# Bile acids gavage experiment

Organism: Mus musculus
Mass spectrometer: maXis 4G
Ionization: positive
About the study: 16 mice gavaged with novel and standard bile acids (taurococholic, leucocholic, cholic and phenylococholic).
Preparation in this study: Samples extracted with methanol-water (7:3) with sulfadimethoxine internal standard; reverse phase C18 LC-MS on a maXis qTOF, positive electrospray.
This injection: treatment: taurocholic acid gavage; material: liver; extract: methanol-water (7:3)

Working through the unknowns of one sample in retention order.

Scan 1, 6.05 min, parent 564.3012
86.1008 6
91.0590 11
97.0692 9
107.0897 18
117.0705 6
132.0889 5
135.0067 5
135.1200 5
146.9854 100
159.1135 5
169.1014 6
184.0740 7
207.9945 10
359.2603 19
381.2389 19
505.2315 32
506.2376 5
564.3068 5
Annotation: Likely the lipid LPC 20:5 (C28H48NO7P, [M+Na]+).
Annotated peaks: 117.0705 C9H9+; 146.9854 C4H4O4P+; 169.1014 C13H13+; 359.2603 C23H35O3+; 505.2315 C25H39NaO7P+ (loss of C3H9N); 564.3068 precursor

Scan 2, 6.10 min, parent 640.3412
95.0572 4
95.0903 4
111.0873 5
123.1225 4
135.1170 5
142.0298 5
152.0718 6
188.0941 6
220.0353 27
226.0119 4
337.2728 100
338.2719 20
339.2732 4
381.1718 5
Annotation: Ion formula C29H55NO12P+; adduct and structure open. This scan alone may not settle the call.

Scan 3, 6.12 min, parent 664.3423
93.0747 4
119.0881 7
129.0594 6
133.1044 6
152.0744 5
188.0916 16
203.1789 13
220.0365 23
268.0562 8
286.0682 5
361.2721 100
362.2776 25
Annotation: Tentative composition C31H55NO12P+. This scan alone may not settle the call.

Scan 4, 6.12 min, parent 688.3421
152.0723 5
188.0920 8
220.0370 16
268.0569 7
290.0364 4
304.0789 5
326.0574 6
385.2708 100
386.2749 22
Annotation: Tentative composition C33H55NO12P+.
Annotated peaks: 188.0920 C8H14NO4+; 220.0370 C7H11NO5P+; 304.0789 C8H19NO9P+; 326.0574 C17H13NO4P+; 385.2708 C18H42O6P+
Ranked candidates for C33H54NO12P [M+H]+: CCC=CCC=CCC=CCC=CCC=CCC=CCCC(=O)OC(CO)COP(=O)(O)OCCNCC1(O)OCC(O)C(O)C1O (0.33); CCC=CCC=CCC=CCC=CCC=CCC=CCCC(=O)OCC(O)COP(=O)(O)OCCNCC1(O)OCC(O)C(O)C1O (0.14); something else (0.53)

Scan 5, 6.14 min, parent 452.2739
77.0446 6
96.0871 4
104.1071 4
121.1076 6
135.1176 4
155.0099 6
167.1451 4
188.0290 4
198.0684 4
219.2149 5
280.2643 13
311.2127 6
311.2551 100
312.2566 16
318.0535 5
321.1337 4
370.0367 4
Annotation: Ion formula C21H43NO7P+; adduct and structure open. This scan alone may not settle the call.

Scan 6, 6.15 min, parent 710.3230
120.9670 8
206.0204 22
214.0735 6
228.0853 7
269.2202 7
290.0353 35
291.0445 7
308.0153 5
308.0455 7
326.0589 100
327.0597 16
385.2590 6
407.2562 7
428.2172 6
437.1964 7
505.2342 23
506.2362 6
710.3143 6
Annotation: [M+Na]+ of C33H54NO12P; a weak lead is CCC=CCC=CCC=CCC=CCC=CCC=CCCC(=O)OC(CO)COP(=O)(O)OCCNCC1(O)OCC(O)C(O)C1O or something close to it. This ion alone may not settle the call.
Annotated peaks: 206.0204 C4H10NNaO5P+; 228.0853 C8H15NNaO5+; 308.0153 C7H12NNaO9P+; 385.2590 C21H37O6+; 428.2172 C19H36NNaO6P+

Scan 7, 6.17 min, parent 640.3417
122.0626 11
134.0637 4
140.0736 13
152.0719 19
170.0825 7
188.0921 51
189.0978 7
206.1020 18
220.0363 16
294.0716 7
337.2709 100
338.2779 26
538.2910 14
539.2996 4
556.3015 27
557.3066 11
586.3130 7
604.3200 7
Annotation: Ion formula C29H55NO12P+; adduct and structure open. This scan alone may not settle the call.

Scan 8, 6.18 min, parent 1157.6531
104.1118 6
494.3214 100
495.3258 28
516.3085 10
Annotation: Tentatively the lipid LPC 22:6 (C30H50NO7P, [2M+Na]+). This ion alone may not settle the call.

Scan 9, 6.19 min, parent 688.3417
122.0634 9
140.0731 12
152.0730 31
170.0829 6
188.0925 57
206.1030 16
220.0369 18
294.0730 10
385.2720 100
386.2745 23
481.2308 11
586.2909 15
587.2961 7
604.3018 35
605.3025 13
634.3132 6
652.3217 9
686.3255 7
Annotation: [M+H]+ of C33H54NO12P; a weak lead is CCC=CCC=CCC=CCC=CCC=CCC=CCCC(=O)OC(CO)COP(=O)(O)OCCNCC1(O)OCC(O)C(O)C1O or something close to it.
Annotated peaks: 188.0925 C8H14NO4+; 206.1030 C8H16NO5+; 220.0369 C7H11NO5P+; 294.0730 C10H17NO7P+; 385.2720 C18H42O6P+; 586.2909 C29H47O10P+•; 604.3018 C29H49O11P+•
Ranked candidates for C33H54NO12P [M+H]+: CCC=CCC=CCC=CCC=CCC=CCC=CCCC(=O)OC(CO)COP(=O)(O)OCCNCC1(O)OCC(O)C(O)C1O (0.37); CCC=CCC=CCC=CCC=CCC=CCC=CCCC(=O)OCC(O)COP(=O)(O)OCCNCC1(O)OCC(O)C(O)C1O (0.33); something else (0.30)

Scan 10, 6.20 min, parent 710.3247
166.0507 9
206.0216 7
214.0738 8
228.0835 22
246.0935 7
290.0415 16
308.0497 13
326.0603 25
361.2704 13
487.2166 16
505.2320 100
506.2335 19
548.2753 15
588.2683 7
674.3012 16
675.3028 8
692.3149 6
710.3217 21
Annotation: Ion C33H54NNaO12P+, likely [M+Na]+ of C33H54NO12P; structure open. This ion alone may not settle the call.
Annotated peaks: 166.0507 C8H8NO3+; 290.0415 C8H14NNaO7P+; 548.2753 C27H44NNaO7P+; 710.3217 precursor

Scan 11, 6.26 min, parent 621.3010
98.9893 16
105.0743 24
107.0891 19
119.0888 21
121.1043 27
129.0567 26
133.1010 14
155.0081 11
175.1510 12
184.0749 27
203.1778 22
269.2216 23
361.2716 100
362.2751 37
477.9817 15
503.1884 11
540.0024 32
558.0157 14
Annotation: Tentative composition C29H50O12P+. This scan alone may not settle the call. Some main peaks are unassigned, so the spectrum may be mixed.

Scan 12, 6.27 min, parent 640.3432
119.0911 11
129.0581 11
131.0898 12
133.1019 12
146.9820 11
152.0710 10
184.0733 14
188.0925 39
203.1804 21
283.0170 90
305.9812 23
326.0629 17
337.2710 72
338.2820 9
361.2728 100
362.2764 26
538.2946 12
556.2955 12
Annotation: Tentative composition C29H55NO12P+. This scan alone may not settle the call.
Annotated peaks: 129.0581 C9H7N+•; 133.1019 C10H13+; 152.0710 C8H10NO2+; 184.0733 C5H15NO4P+; 188.0925 C8H14NO4+; 203.1804 C15H23+; 283.0170 C15H8O4P+; 326.0629 C10H17NO9P+; 338.2820 C17H41NO3P+; 361.2728 C23H37O3+; 538.2946 C28H45NO7P+

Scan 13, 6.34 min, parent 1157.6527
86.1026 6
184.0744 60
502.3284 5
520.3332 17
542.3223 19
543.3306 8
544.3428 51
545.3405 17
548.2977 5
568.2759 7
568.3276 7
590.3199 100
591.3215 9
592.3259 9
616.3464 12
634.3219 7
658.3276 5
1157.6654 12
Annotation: Tentative composition C60H100N2NaO14P2+. This ion alone may not settle the call. Some main peaks are unassigned, so the spectrum may be mixed.

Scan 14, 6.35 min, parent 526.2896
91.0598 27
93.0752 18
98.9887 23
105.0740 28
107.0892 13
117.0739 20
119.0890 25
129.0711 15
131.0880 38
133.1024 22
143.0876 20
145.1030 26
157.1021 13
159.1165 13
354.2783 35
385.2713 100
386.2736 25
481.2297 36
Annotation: Ion formula C27H45NO7P+; adduct and structure open. This scan alone may not settle the call. Some main peaks are unassigned, so the spectrum may be mixed.

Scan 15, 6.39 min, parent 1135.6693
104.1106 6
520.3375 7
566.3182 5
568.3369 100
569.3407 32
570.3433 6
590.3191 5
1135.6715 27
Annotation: Ion formula C60H101N2O14P2+; adduct and structure open. Some main peaks are unassigned, so the spectrum may be mixed.
